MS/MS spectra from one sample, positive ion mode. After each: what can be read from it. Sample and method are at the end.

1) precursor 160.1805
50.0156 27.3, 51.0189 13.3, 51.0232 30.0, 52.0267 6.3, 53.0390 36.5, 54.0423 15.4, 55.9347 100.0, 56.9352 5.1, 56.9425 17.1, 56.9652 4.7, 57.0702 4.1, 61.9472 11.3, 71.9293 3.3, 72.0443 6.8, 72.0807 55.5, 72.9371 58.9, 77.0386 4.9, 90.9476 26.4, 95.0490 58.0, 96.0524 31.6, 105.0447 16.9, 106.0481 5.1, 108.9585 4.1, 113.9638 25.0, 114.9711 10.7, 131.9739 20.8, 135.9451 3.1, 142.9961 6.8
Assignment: Tentative composition C8H22N3+. Much of the strong signal is not assigned to this ion. RT = 1.0 min

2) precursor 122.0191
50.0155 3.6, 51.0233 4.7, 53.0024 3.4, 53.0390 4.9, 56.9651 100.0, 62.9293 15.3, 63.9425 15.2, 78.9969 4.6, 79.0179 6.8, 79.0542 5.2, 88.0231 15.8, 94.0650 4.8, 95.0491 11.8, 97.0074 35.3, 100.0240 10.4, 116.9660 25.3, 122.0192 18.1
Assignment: Reads as magnesium adduct ion (MgC3H7O2Na+). This scan alone may not settle the call. RT = 1.0 min

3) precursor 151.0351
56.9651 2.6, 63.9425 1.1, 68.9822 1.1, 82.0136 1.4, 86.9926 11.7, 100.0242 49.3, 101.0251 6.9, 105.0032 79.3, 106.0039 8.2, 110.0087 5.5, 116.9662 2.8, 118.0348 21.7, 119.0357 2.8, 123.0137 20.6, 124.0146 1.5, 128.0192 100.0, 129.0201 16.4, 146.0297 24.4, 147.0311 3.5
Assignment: Reads as magnesium adduct ion (MgC5H7N2O2+). RT = 1.0 min

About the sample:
Sample origin: Homo sapiens
Mass spectrometer: Q Exactive
Study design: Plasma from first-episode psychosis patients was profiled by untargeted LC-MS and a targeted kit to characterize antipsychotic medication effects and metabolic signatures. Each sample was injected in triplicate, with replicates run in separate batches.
Material: plasma
Clinical group: first episode psychosis
Dataset: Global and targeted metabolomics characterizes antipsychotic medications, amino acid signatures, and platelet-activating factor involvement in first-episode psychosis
